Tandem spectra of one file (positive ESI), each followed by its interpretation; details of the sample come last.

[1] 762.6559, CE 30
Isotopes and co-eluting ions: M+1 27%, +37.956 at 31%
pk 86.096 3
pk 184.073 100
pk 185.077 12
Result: Probably SM 38:0;O2, C43H89N2O6P, as [M+H]+. The selected precursor is its M+1 isotope peak. Retention time: 947 s.

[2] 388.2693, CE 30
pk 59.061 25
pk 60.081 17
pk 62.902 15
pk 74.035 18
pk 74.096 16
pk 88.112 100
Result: Small ions: 88.112 C5H14N+, 74.096 C4H12N+, 60.081 C3H10N+, 59.061 C2H7N2+. Formula candidates: C20H38NO6+ (58% of fragment height). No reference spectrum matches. The spectrum may be mixed. Retention time: 941 s.

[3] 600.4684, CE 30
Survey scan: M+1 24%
pk 89.060 100 "C4H9O2+"
pk 133.086 98 "C6H13O3+"
pk 142.129 38
pk 234.095 33
Result: Tentatively Polidocanol, CCCCCCCCCCCCOCCOCCOCCOCCOCCOCCOCCOCCOCCO or a related isomer (C30H62O10, [M+NH4]+). Retention time: 954 s.
Structure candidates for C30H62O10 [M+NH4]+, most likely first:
Polidocanol, CCCCCCCCCCCCOCCOCCOCCOCCOCCOCCOCCOCCOCCO 0.32
CCCCCCOCCOCCOCCOCCOCCOCCOCCOCCOCCOCCCCCC 0.05
CCCCCCCOCCOCCOCCOCCOCCOCCOCCOCCOCCOCCCCC 0.05
not listed 0.58

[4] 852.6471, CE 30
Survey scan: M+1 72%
pk 119.809 2
pk 184.073 100 "C5H15NO4P+"
pk 205.509 2
pk 270.685 2
pk 616.683 2
pk 771.843 2
Result: Likely formula C49H90NO8P ([M+H]+, ion C49H91NO8P+). Likely class: Glycerophospholipids. Retention time: 947 s.

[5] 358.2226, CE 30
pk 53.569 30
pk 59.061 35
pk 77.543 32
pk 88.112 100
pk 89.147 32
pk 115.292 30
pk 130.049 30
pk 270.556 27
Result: Tentative composition C18H32NO6+. This ion alone may not settle the call. Some main peaks are unassigned, so the spectrum may be mixed. The spectrum may be mixed. Retention time: 937 s.

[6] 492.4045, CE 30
pk 59.060 40
pk 88.112 23 "C5H14N+"
pk 101.060 26 "C5H9O2+"
pk 102.128 100 "C6H16N+"
pk 111.070 18
pk 278.288 19
Result: Tentative composition C30H54NO4+. The spectrum may be mixed. Retention time: 945 s.

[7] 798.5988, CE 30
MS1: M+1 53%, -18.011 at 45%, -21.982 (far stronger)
pk 86.096 25 "C5H12N+"
pk 97.981 8
pk 100.016 8
pk 117.025 7
pk 146.982 91
pk 184.073 100 "C5H15NO4P+"
pk 264.840 8
pk 287.185 7 "C15H27O5+"
pk 337.044 7
pk 549.747 8
pk 593.554 33 "C41H71NO+•"
pk 615.530 56
pk 616.534 9
pk 687.159 8
pk 739.525 38 "C42H76O8P+"
Result: Likely formula C45H84NO8P ([M+H]+, ion C45H85NO8P+). Likely class: Glycerophospholipids. This scan alone may not settle the call. Retention time: 952 s.

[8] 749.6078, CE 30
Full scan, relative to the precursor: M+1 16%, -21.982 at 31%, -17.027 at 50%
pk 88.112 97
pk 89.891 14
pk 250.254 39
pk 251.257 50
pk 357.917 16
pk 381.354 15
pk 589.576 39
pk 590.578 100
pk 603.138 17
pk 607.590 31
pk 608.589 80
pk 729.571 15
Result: Probably PE-Cer 39:1;O3, C41H83N2O7P, as [M+H]+. The selected precursor is its M+2 isotope peak. Retention time: 940 s.

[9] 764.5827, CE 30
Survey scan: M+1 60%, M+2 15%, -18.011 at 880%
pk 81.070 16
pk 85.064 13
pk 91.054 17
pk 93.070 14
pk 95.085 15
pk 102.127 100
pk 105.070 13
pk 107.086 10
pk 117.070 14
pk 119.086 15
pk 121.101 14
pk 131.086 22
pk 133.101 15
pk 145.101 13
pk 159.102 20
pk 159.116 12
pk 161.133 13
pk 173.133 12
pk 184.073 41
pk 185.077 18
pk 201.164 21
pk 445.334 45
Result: Small ions: 159.116 C12H15+, 159.102 C8H15O3+, 145.101 C11H13+, 133.101 C10H13+, 121.101 C9H13+, 119.086 C9H11+, 117.070 C9H9+, 107.086 C8H11+, 102.127 C6H16N+, 95.085 C7H11+, 93.070 C7H9+, 91.054 C7H7+, 85.064 C5H9O+, 81.070 C6H9+. No formula scored well. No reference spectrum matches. Retention time: 946 s.

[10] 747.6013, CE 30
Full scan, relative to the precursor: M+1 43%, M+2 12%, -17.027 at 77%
pk 81.070 3
pk 83.086 4 "C6H11+"
pk 95.086 4
pk 97.101 4
pk 109.101 4
pk 142.027 3
pk 250.253 60 "C17H32N+"
pk 262.253 3
pk 280.264 4
pk 362.344 3
pk 380.353 16
pk 558.560 7 "C38H72NO+"
pk 570.563 5
pk 588.571 100 "C39H74NO2+"
pk 589.577 10
pk 605.552 3
pk 606.577 100
pk 607.587 12
Result: Ion formula C41H84N2O7P+; adduct and structure open. Likely class: Organic phosphoric acids and derivatives. Retention time: 937 s.

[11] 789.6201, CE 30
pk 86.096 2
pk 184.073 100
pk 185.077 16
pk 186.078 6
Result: Probably PC 36:1, C44H86NO8P, as [M+H]+. The selected precursor is its M+1 isotope peak. The spectrum may be mixed. Retention time: 953 s.

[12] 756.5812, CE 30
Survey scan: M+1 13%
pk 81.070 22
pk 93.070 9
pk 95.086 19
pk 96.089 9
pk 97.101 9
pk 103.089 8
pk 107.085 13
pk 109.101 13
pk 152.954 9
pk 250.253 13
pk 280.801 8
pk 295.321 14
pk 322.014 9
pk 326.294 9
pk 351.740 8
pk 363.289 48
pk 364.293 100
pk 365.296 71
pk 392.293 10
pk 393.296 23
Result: Small ions: 109.101 C8H13+, 107.085 C8H11+, 97.101 C7H13+, 95.086 C7H11+, 93.070 C7H9+, 81.070 C6H9+. No formula scored well. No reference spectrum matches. Retention time: 950 s.

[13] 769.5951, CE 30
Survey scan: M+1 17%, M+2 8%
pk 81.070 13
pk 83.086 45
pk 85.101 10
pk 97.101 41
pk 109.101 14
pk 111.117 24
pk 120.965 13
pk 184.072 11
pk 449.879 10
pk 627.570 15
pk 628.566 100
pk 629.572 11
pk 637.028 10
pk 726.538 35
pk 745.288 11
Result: Tentative composition C44H83NO7P+. The selected precursor is its M+1 isotope peak. Retention time: 941 s.

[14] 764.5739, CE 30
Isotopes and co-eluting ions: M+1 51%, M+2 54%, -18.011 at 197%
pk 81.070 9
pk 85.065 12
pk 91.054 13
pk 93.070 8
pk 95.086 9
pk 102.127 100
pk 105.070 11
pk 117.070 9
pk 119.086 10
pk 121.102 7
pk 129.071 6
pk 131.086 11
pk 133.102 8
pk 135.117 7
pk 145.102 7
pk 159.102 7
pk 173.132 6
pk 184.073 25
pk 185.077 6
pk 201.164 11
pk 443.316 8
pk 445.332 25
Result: Small ions: 173.132 C13H17+, 135.117 C10H15+, 117.070 C9H9+, 105.070 C8H9+, 102.127 C6H16N+, 95.086 C7H11+, 93.070 C7H9+, 91.054 C7H7+, 85.065 C5H9O+, 81.070 C6H9+. No formula scored well. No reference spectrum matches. Retention time: 944 s.

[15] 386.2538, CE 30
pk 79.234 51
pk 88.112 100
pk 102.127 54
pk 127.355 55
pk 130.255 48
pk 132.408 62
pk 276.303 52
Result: Tentative composition C20H36NO6+. This scan alone may not settle the call. Some main peaks are unassigned, so the spectrum may be mixed. The spectrum may be mixed. Retention time: 954 s.

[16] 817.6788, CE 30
pk 86.096 4 "C5H12N+"
pk 102.128 2
pk 125.000 2
pk 184.073 100 "C5H15NO4P+"
pk 185.076 32
pk 186.078 21
pk 187.082 3
Result: Tentatively the lipid PC O-38:2 (C46H90NO7P, [M+NH4]+). This scan alone may not settle the call. The spectrum may be mixed. Retention time: 953 s.

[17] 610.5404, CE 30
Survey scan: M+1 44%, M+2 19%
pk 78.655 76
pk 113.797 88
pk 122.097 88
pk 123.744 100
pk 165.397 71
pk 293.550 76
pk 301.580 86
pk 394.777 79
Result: Tentative composition C37H72NO5+. This scan alone may not settle the call. Some main peaks are unassigned, so the spectrum may be mixed. Retention time: 951 s.

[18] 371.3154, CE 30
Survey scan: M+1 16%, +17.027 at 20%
pk 88.112 64
pk 97.064 42 "C6H9O+"
pk 111.043 43 "C6H7O2+"
pk 129.055 100 "C6H9O3+"
Result: Tentative composition C22H43O4+. Retention time: 953 s.

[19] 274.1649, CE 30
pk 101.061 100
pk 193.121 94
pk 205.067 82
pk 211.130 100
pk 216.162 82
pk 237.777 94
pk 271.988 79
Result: Tentative composition C13H24NO5+. This scan alone may not settle the call. The spectrum may be mixed. Retention time: 950 s.

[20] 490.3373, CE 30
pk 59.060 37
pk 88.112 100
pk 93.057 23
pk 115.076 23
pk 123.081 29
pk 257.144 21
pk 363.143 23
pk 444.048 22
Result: Small ions: 123.081 C8H11O+, 88.112 C5H14N+, 59.060 C2H7N2+. No formula scored well. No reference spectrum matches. The spectrum may be mixed. Retention time: 942 s.

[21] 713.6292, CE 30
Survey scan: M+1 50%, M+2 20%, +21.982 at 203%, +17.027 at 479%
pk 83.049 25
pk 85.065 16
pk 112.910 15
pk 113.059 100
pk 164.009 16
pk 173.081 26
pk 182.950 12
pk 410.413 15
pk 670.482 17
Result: Small ions: 173.081 C9H9N4+, 113.059 C6H9O2+, 85.065 C5H9O+, 83.049 C5H7O+. No formula scored well. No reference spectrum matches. Retention time: 936 s.

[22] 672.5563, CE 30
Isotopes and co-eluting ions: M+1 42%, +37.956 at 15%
pk 86.549 38
pk 89.060 100
pk 133.086 79
pk 242.448 37
pk 353.306 82 "C25H39N+•"
Result: Ion formula C42H74NO5+; adduct and structure open. Likely class: Glycerolipids. This scan alone may not settle the call. Retention time: 952 s.

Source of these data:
MS platform: Thermo Orbitrap ID-X Tribrid
Run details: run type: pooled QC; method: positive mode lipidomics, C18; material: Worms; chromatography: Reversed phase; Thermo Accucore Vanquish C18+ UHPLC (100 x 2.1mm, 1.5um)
Study: Soma to neuron communication links stress adaptation to stress avoidance behavior
Repository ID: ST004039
